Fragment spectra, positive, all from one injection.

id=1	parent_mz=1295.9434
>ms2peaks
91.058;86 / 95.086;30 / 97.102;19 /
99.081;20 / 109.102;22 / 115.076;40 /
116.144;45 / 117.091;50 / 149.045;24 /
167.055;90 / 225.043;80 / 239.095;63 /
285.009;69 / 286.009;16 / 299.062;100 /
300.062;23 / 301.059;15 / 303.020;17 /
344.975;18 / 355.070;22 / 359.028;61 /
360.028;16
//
Small ions: 116.144 C7H18N+, 97.102 C7H13+. No confident formula. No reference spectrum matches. RT 67.2 min.

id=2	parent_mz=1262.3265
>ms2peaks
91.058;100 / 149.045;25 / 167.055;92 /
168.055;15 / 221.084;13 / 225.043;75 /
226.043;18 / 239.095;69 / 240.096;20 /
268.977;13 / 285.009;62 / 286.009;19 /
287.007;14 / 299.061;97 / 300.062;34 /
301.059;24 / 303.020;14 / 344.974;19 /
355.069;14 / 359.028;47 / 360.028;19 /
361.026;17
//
Likely siloxane background ion. RT 67.2 min.

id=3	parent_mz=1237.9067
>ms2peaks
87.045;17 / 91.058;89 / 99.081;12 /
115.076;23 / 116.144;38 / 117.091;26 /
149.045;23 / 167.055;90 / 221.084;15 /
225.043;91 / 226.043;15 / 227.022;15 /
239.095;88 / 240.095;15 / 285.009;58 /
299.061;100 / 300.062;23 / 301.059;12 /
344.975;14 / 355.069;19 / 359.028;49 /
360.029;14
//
Small ions: 116.144 C7H18N+, 87.045 C4H7O2+. No confident formula. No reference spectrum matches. RT 67.2 min.

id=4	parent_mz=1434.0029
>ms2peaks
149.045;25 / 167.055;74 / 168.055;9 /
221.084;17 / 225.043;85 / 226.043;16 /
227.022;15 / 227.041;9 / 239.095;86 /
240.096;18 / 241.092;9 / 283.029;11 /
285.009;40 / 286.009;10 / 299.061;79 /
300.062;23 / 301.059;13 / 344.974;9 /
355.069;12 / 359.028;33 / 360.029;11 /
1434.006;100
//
Likely siloxane background ion. RT 67.2 min.

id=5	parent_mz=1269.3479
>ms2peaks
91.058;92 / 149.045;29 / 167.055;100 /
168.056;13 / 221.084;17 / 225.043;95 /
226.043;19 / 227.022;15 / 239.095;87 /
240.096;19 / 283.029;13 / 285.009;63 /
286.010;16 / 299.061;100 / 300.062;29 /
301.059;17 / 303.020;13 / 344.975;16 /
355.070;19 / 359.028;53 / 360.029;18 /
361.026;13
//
Likely siloxane background ion. RT 67.2 min.

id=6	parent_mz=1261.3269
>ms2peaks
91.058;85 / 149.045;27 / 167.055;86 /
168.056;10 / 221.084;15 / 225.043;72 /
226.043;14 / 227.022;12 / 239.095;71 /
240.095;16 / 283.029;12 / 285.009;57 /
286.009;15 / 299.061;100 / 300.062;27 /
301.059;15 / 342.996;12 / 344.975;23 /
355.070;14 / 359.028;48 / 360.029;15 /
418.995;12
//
Likely siloxane background ion. RT 67.3 min.

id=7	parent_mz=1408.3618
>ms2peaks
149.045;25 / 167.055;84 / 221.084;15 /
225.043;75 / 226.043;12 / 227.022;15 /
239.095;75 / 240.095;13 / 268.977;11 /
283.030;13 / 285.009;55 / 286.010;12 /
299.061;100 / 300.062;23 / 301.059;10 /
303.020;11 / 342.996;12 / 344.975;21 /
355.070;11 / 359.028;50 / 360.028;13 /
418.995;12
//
Likely siloxane background ion. RT 67.3 min.

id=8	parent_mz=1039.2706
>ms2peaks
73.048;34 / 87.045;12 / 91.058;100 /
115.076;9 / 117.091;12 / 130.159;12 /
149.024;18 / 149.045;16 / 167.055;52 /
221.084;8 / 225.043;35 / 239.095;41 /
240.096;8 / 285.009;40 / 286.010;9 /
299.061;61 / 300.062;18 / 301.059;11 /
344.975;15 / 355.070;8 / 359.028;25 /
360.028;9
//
Small ions: 130.159 C8H20N+, 87.045 C4H7O2+. No confident formula. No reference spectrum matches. RT 67.3 min.

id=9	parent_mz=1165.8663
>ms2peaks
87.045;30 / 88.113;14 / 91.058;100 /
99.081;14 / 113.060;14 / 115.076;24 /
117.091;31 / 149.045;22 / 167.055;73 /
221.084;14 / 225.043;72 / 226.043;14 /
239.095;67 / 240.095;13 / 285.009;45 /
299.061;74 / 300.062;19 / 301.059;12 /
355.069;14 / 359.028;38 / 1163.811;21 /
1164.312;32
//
Small ions: 88.113 C5H14N+, 87.045 C4H7O2+. No confident formula. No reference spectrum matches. RT 67.3 min.

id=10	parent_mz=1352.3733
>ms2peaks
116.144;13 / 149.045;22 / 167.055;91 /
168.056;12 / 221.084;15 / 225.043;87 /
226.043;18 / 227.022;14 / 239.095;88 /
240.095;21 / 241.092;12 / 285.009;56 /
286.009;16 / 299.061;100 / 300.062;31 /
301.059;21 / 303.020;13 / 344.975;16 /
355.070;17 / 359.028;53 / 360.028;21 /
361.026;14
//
Likely siloxane background ion. RT 67.4 min.

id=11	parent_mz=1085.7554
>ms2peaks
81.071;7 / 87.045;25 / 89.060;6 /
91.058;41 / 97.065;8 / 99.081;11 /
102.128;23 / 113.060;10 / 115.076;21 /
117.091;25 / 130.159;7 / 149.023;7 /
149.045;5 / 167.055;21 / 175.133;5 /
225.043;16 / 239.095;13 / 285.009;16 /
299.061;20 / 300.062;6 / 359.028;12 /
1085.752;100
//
Small ions: 130.159 C8H20N+, 102.128 C6H16N+, 89.060 C4H9O2+, 87.045 C4H7O2+, 81.071 C6H9+. No confident formula. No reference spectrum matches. RT 67.4 min.

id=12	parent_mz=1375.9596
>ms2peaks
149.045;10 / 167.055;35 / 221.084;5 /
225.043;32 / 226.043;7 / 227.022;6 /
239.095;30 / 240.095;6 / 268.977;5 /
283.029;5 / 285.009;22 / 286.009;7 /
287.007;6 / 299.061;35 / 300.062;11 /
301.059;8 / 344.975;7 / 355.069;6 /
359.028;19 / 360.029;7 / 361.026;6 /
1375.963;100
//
Likely siloxane background ion. RT 67.4 min.

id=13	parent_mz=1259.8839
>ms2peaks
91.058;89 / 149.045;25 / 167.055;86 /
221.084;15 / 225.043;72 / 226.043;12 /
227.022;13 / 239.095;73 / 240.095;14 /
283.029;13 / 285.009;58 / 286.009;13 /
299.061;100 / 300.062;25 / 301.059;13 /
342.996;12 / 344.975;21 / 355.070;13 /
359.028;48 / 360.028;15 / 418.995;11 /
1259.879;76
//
Likely siloxane background ion. RT 67.5 min.

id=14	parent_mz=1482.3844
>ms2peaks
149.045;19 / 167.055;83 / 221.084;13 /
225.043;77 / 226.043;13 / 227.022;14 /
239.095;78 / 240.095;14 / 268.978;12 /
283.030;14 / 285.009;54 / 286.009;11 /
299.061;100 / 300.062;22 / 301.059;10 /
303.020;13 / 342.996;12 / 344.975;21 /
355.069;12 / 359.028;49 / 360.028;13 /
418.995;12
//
Likely siloxane background ion. RT 67.5 min.

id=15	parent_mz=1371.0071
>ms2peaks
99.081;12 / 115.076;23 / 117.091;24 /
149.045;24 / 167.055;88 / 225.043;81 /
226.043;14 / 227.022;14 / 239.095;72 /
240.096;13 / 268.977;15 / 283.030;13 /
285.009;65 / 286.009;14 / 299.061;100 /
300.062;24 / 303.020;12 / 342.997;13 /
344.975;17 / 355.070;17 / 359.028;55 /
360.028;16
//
Likely siloxane background ion. RT 67.5 min.

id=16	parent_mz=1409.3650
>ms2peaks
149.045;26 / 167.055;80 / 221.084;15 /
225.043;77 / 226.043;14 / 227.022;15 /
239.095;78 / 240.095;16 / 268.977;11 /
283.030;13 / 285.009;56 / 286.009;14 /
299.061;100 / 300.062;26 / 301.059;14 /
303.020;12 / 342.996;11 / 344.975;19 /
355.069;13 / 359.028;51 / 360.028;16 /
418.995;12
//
Likely siloxane background ion. RT 67.5 min.

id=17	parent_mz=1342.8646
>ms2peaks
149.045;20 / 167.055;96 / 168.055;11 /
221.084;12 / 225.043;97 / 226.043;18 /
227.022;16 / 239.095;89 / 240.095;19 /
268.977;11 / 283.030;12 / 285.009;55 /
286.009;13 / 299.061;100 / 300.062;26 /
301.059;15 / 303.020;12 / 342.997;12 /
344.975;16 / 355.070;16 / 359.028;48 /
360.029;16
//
Likely siloxane background ion. RT 67.5 min.

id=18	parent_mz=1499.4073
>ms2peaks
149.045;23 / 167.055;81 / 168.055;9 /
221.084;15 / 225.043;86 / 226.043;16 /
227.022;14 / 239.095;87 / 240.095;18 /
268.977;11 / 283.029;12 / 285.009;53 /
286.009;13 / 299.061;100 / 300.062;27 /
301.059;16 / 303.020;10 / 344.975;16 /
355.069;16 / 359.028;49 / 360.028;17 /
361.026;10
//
Likely siloxane background ion. RT 67.6 min.

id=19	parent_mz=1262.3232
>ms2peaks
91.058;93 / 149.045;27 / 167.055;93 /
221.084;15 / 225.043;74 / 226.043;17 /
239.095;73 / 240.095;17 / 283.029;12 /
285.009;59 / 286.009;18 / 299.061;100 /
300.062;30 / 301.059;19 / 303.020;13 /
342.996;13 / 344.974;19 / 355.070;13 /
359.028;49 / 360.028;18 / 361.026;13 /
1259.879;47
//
Likely siloxane background ion. RT 67.6 min.

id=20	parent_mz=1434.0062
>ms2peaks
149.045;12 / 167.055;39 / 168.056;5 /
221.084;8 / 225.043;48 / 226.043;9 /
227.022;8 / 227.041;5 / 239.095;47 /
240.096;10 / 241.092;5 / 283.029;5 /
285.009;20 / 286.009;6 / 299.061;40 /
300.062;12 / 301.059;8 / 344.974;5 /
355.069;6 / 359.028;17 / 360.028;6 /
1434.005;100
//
Likely siloxane background ion. RT 67.7 min.

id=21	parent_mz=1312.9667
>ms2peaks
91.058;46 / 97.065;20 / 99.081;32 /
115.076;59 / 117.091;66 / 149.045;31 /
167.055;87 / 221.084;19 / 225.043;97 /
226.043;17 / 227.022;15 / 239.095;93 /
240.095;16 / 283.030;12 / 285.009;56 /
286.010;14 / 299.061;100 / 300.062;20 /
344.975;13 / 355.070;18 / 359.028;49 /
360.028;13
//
Likely siloxane background ion. RT 67.7 min.

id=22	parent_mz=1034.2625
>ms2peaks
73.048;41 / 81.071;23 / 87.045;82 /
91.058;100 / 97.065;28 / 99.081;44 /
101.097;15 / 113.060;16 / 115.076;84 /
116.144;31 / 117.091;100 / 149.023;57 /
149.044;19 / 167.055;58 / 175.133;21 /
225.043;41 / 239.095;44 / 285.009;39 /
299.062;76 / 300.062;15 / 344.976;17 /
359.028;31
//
Small ions: 116.144 C7H18N+, 87.045 C4H7O2+, 81.071 C6H9+. No confident formula. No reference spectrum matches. RT 67.7 min.

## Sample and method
Source: Theonella swinhoei
Mass spectrometer: Q Exactive
Strain: yellow chemotype
Study: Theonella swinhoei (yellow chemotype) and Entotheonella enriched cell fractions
